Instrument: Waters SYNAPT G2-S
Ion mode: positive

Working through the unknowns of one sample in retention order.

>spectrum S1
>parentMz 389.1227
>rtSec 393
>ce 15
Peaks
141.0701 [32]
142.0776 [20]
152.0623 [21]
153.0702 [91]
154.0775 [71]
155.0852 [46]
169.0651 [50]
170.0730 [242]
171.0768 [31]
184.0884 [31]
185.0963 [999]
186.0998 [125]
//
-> Best ion formula, uncertain: C20H21O8+.
Peak formulas, by exact mass: 185.0963 C13H13O+ | 169.0651 C12H9O+ | 155.0852 C12H11+ | 153.0702 C12H9+

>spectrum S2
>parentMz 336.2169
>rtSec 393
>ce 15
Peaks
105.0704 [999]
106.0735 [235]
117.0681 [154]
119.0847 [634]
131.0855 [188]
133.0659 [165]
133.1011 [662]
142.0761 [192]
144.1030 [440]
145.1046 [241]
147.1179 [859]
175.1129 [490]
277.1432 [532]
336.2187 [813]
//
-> Ion C19H30NO4+, likely [M+H]+ of C19H29NO4; structure open.
Peak formulas, by exact mass: 336.2187 C19H30NO4+ (precursor) | 277.1432 C16H21O4+ (C3H9N lost) | 175.1129 C12H15O+ (C7H15NO3 lost) | 147.1179 C11H15+ (C8H15NO4 lost) | 144.1030 C7H14NO2+ (C12H16O2 lost) | 133.1011 C10H13+ | 133.0659 C9H9O+ | 131.0855 C10H11+ | 119.0847 C9H11+ | 105.0704 C8H9+

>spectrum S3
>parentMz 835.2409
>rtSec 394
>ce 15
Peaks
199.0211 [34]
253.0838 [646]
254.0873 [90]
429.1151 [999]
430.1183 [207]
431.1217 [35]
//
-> Best ion formula, uncertain: C40H44NaO18+. Likely class: Organooxygen compounds.
Peak formulas, by exact mass: 253.0838 C14H14NaO3+

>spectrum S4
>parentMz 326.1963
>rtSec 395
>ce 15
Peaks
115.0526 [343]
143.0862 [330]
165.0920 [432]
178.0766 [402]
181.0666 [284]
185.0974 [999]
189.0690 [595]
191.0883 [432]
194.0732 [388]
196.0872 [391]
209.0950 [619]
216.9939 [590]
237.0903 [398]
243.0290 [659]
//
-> Best ion formula, uncertain: C17H28NO5+. A better scan would help confirm this. Much of the strong signal is not assigned to this ion.

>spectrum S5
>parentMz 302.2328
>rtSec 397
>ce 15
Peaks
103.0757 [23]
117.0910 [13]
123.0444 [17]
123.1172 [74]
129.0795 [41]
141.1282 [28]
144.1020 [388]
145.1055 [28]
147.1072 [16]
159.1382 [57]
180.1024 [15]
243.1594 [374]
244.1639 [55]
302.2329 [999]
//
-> Likely the lipid CAR 9:0 (C16H31NO4, [M+H]+).
Peak formulas, by exact mass: 302.2329 C16H32NO4+ (precursor) | 243.1594 C13H23O4+ (C3H9N lost) | 159.1382 C9H19O2+ (C7H13NO2 lost) | 144.1020 C7H14NO2+ (C9H18O2 lost) | 141.1282 C9H17O+ (C7H15NO3 lost) | 123.1172 C9H15+ (C7H17NO4 lost) | 123.0444 C7H7O2+ (C9H25NO2 lost) | 103.0757 C5H11O2+ (C11H21NO2 lost)

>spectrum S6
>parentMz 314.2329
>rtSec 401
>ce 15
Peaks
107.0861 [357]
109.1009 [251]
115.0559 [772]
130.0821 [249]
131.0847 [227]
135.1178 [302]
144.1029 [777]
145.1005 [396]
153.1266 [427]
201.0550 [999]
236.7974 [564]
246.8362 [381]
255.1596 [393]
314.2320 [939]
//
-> Best ion formula, uncertain: C17H32NO4+. A better scan would help confirm this. Much of the strong signal is not assigned to this ion.

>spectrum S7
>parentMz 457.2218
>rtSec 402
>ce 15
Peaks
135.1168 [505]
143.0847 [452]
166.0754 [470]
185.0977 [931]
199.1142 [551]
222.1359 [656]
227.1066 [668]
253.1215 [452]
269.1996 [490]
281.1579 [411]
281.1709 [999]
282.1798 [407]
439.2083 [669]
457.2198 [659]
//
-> Best ion formula, uncertain: C26H33O7+.
Peak formulas, by exact mass: 457.2198 C26H33O7+ (precursor) | 439.2083 C26H31O6+ (H2O lost) | 281.1579 C12H25O7+ (C14H8 lost) | 253.1215 C17H17O2+ | 227.1066 C15H15O2+ | 185.0977 C13H13O+ | 143.0847 C11H11+ | 135.1168 C10H15+

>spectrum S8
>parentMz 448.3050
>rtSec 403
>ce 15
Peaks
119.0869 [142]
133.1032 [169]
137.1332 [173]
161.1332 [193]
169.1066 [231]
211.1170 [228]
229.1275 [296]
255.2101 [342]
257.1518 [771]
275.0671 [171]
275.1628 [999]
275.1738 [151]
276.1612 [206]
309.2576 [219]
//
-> Best ion formula, uncertain: C26H42NO5+.
Peak formulas, by exact mass: 309.2576 C23H33+ (C3H9NO5 lost) | 276.1612 C16H22NO3+ (C10H20O2 lost) | 275.1628 C17H23O3+ (C9H19NO2 lost) | 257.1518 C17H21O2+ (C9H21NO3 lost) | 255.2101 C19H27+ (C7H15NO5 lost) | 161.1332 C12H17+ | 137.1332 C10H17+ | 119.0869 C9H11+

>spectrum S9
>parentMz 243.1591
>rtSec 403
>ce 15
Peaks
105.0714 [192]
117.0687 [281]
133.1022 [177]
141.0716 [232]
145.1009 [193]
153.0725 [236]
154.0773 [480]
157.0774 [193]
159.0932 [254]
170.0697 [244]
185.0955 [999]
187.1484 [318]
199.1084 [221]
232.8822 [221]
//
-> Formula candidates: C14H19N4+ 0.19. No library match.

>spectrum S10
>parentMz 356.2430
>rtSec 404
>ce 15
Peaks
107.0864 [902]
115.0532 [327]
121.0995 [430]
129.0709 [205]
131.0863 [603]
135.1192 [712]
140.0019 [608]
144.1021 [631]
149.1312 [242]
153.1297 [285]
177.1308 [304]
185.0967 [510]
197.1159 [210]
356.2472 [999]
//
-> Best ion formula, uncertain: C19H34NO5+.

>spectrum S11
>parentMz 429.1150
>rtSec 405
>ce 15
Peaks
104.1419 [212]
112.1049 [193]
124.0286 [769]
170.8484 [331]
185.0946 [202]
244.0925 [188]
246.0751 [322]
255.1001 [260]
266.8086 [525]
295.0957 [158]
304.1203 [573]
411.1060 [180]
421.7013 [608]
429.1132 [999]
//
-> Best ion formula, uncertain: C20H22NaO9+. A better scan would help confirm this.

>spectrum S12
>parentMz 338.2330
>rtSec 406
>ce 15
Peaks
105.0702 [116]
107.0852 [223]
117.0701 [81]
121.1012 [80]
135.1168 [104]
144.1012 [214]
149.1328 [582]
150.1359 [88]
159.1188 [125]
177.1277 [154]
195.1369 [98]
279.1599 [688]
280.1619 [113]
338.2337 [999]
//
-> Likely the lipid CAR 12:3 (C19H31NO4, [M+H]+).
Peak formulas, by exact mass: 338.2337 C19H32NO4+ (precursor) | 279.1599 C16H23O4+ (C3H9N lost) | 195.1369 C12H19O2+ (C7H13NO2 lost) | 177.1277 C12H17O+ (C7H15NO3 lost) | 149.1328 C11H17+ (C8H15NO4 lost) | 144.1012 C7H14NO2+ (C12H18O2 lost) | 135.1168 C10H15+ | 121.1012 C9H13+ | 117.0701 C9H9+ | 107.0852 C8H11+ | 105.0702 C8H9+

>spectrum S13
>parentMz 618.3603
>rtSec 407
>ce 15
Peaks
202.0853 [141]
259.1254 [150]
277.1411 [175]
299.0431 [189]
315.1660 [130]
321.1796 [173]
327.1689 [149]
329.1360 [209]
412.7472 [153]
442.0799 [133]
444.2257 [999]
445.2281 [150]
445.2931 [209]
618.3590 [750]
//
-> [M+Na]+ of C32H53NO9; a weak lead is CC(=O)NC1C(OC2CCC3(C)C(C2)CC(O)C2C3CCC3(C)C(C(C)CCC(=O)O)CCC23)OC(CO)C(O)C1O or something close to it. Likely class: Steroids and steroid derivatives. A better scan would help confirm this.
Structure candidates for C32H53NO9 [M+Na]+, most likely first: CC(=O)NC1C(OC2CCC3(C)C(C2)CC(O)C2C3CCC3(C)C(C(C)CCC(=O)O)CCC23)OC(CO)C(O)C1O 11% | CC(=O)NC1C(OC2CC3C4CCC(C(C)CCC(=O)O)C4(C)CCC3C3(C)CCC(O)CC23)OC(CO)C(O)C1O 9% | CC(=O)NC1C(OC2CCC3(C)C(CCC4C3CC(O)C3(C)C(C(C)CCC(=O)O)CCC43)C2)OC(CO)C(O)C1O 8% | CC(=O)NC1C(OC2CC3CC(O)CCC3(C)C3CCC4(C)C(C(C)CCC(=O)O)CCC4C23)OC(CO)C(O)C1O 5% | CC(=O)NC1C(OC2CCC3(C)C(C2)C(O)CC2C4CCC(C(C)CCC(=O)O)C4(C)CCC23)OC(CO)C(O)C1O 4% | none of these 63%
Peak formulas, by exact mass: 618.3590 C32H53NNaO9+ (precursor) | 444.2257 C21H34NO9+ (C11H19Na lost) | 315.1660 C12H27O9+ | 277.1411 C14H22NaO4+

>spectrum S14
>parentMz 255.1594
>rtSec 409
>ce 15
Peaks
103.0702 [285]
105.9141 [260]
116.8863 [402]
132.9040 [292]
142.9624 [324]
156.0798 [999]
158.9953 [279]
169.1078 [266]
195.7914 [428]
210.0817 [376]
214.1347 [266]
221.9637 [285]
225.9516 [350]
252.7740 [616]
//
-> Best ion formula, uncertain: C14H23O4+. A better scan would help confirm this. Much of the strong signal is not assigned to this ion.

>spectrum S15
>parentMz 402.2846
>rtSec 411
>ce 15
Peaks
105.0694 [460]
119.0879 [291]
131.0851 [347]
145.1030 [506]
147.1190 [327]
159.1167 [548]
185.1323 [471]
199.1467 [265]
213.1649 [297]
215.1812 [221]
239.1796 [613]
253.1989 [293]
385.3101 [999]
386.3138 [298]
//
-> Formula: undetermined. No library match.

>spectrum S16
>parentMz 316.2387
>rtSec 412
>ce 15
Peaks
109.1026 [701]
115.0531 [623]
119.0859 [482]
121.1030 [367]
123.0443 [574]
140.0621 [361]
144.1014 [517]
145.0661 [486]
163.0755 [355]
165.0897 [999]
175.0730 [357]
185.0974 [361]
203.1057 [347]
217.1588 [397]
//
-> Small ions: 119.0859 C9H11+, 109.1026 C8H13+. Formula candidates: C19H30N3O+ 0.31. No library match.

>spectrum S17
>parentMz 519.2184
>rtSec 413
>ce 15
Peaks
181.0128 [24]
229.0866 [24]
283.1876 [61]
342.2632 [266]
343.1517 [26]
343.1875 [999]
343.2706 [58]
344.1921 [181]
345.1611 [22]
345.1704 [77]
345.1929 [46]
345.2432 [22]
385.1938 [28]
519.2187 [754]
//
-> Ion C25H36NaO10+, likely [M+Na]+ of C25H36O10; structure open. A better scan would help confirm this.
Peak formulas, by exact mass: 519.2187 C25H36NaO10+ (precursor) | 343.1875 C19H28NaO4+ (C6H8O6 lost) | 283.1876 C14H28NaO4+

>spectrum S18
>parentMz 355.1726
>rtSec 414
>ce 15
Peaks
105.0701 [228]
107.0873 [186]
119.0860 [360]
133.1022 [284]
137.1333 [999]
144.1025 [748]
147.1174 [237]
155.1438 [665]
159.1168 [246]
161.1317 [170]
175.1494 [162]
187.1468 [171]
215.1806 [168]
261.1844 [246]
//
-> Ion C16H28NaO7+, likely [M+Na]+ of C16H28O7; structure open. A better scan would help confirm this.
Structure candidates for C16H28O7 [M+Na]+, most likely first: CC1CCC(C(C)C)C(OC2OC(C(=O)O)C(O)C(O)C2O)C1 23% | none of these 77%
Peak formulas, by exact mass: 175.1494 C13H19+ (C3H9NaO7 lost) | 161.1317 C12H17+ (C4H11NaO7 lost) | 159.1168 C12H15+ (C4H13NaO7 lost) | 155.1438 C10H19O+ | 147.1174 C11H15+ | 137.1333 C10H17+ | 133.1022 C10H13+ | 119.0860 C9H11+ | 105.0701 C8H9+

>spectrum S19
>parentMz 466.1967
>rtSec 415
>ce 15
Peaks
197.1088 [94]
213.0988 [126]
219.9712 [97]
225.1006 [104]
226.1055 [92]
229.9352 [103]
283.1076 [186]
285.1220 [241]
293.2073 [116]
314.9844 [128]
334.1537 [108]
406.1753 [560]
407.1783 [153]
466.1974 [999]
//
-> Best ion formula, uncertain: C25H28N3O6+. This spectrum alone may not be enough to confirm it.
Structure candidates for C25H27N3O6 [M+H]+, most likely first: Uroerythrin, C=CC1=C(C)C(=O)N=C1C=c1[nH]c(=Cc2[nH]c(O)c(C)c2CCC(=O)O)c(CCC(=O)O)c1C 18% | C=CC1=C(C)C(=Cc2[nH]c(C=C3NC(=O)C(C)=C3CCC(=O)O)c(CCC(=O)O)c2C)NC1=O 17% | none of these 65%
Peak formulas, by exact mass: 466.1974 C25H28N3O6+ (precursor) | 406.1753 C23H24N3O4+ (C2H4O2 lost) | 334.1537 C20H20N3O2+ (C5H8O4 lost) | 285.1220 C16H17N2O3+ (C9H11NO3 lost) | 283.1076 C16H15N2O3+ (C9H13NO3 lost) | 226.1055 C6H16N3O6+ | 197.1088 C13H13N2+

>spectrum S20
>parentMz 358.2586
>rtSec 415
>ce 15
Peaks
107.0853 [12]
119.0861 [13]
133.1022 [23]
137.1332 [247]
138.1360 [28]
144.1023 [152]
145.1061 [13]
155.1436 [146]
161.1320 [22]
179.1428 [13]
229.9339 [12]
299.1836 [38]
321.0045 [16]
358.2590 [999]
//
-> Ion C19H36NO5+, likely [M+H]+ of C19H35NO5; structure open.
Peak formulas, by exact mass: 358.2590 C19H36NO5+ (precursor) | 299.1836 C16H27O5+ (C3H9N lost) | 179.1428 C12H19O+ (C7H17NO4 lost) | 161.1320 C12H17+ (C7H19NO5 lost) | 155.1436 C10H19O+ | 144.1023 C7H14NO2+ | 137.1332 C10H17+ | 133.1022 C10H13+ | 119.0861 C9H11+ | 107.0853 C8H11+

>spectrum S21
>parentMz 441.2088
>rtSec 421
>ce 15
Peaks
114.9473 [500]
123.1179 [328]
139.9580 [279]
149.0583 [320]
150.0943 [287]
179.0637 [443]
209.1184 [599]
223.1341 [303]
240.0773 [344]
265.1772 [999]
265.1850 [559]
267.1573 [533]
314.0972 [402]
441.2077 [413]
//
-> Ion C20H34NaO9+, likely [M+Na]+ of C20H34O9; structure open. A better scan would help confirm this.
Peak formulas, by exact mass: 441.2077 C20H34NaO9+ (precursor) | 265.1772 C14H26NaO3+ (C6H8O6 lost) | 223.1341 C13H19O3+ | 209.1184 C12H17O3+ | 149.0583 C7H10NaO2+ | 123.1179 C9H15+

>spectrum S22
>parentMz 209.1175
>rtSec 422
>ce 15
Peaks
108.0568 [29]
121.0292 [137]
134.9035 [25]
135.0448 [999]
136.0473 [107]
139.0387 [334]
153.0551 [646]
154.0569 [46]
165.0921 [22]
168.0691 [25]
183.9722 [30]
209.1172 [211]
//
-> Ion C12H17O3+, likely [M+H]+ of C12H16O3; structure open.
Peak formulas, by exact mass: 209.1172 C12H17O3+ (precursor) | 153.0551 C8H9O3+ (C4H8 lost) | 139.0387 C7H7O3+ (C5H10 lost) | 135.0448 C8H7O2+ (C4H10O lost) | 121.0292 C7H5O2+ (C5H12O lost)

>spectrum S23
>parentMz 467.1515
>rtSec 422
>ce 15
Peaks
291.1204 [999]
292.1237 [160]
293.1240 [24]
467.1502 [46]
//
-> Best ion formula, uncertain: C20H28NaO11+.
Peak formulas, by exact mass: 467.1502 C20H28NaO11+ (precursor) | 291.1204 C14H20NaO5+ (C6H8O6 lost)

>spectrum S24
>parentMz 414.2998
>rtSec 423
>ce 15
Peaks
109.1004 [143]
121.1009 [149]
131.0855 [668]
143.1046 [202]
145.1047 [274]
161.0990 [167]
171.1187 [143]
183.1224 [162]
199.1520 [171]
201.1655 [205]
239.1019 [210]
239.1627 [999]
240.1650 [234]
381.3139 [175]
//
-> Best ion formula, uncertain: C26H40NO3+.
Peak formulas, by exact mass: 239.1627 C14H23O3+ (C12H17N lost) | 201.1655 C15H21+ | 131.0855 C10H11+ | 121.1009 C9H13+ | 109.1004 C8H13+

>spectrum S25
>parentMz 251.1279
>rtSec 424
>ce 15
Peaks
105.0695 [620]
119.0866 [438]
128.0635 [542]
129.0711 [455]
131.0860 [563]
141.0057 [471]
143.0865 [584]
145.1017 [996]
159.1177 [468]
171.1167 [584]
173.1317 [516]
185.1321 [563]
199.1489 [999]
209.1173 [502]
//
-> Ion C14H19O4+, likely [M+H]+ of C14H18O4; structure open.
Peak formulas, by exact mass: 209.1173 C12H17O3+ (C2H2O lost) | 173.1317 C13H17+ (CH2O4 lost) | 171.1167 C13H15+ (CH4O4 lost) | 159.1177 C12H15+ (C2H4O4 lost) | 145.1017 C11H13+ (C3H6O4 lost) | 143.0865 C11H11+ (C3H8O4 lost) | 131.0860 C10H11+ (C4H8O4 lost) | 129.0711 C10H9+ (C4H10O4 lost) | 119.0866 C9H11+ (C5H8O4 lost) | 105.0695 C8H9+ (C6H10O4 lost)

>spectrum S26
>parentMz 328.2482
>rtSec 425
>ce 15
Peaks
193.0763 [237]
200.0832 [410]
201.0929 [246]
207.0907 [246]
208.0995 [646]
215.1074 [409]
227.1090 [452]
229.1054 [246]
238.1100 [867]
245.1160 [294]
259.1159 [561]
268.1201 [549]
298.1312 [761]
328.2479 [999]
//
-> Best ion formula, uncertain: C18H34NO4+. A better scan would help confirm this. Much of the strong signal is not assigned to this ion.

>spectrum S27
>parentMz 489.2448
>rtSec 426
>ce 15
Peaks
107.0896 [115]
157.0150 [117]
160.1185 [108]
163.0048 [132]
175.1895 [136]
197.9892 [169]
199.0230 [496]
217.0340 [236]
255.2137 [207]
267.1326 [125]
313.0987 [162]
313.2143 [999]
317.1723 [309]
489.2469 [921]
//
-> Best ion formula, uncertain: C25H38NaO8+.
Structure candidates for C25H38O8 [M+Na]+, most likely first: Androsterone glucuronide, CC12CCC3C(CCC4CC(OC5OC(C(=O)O)C(O)C(O)C5O)CCC43C)C1CCC2=O 24% | none of these 76%
Peak formulas, by exact mass: 489.2469 C25H38NaO8+ (precursor) | 313.2143 C19H30NaO2+ (C6H8O6 lost) | 217.0340 C8H9O7+

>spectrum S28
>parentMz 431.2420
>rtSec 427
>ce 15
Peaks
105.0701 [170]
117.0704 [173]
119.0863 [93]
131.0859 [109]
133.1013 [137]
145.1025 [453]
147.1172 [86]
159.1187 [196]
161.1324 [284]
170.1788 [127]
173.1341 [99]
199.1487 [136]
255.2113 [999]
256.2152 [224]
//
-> Likely Androsterone glucuronide, CC12CCC3C(CCC4CC(OC5OC(C(=O)O)C(O)C(O)C5O)CCC43C)C1CCC2=O or a close isomer (C25H38O8, [M+H-2H2O]+). Likely class: Steroids and steroid derivatives.
Structure candidates for C25H38O8 [M+H-2H2O]+, most likely first: Androsterone glucuronide, CC12CCC3C(CCC4CC(OC5OC(C(=O)O)C(O)C(O)C5O)CCC43C)C1CCC2=O 80% | 5alpha-dihydrotestosterone 17-O-(beta-glucuronate), CC12CCC(=O)CC1CCC1C2CCC2(C)C(OC3OC(C(=O)O)C(O)C(O)C3O)CCC12 6% | none of these 14%
Peak formulas, by exact mass: 255.2113 C19H27+ (C6H8O6 lost) | 199.1487 C15H19+ | 173.1341 C13H17+ | 161.1324 C12H17+ | 147.1172 C11H15+ | 145.1025 C11H13+ | 133.1013 C10H13+ | 131.0859 C10H11+ | 119.0863 C9H11+ | 117.0704 C9H9+ | 105.0701 C8H9+

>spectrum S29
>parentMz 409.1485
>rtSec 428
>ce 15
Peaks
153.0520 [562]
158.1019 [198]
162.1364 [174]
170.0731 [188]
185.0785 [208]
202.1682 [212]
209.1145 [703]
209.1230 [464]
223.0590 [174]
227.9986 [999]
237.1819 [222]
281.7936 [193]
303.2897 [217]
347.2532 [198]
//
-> Best ion formula, uncertain: C20H25O9+. This ion alone may not settle the call. Much of the strong signal is not assigned to this ion.
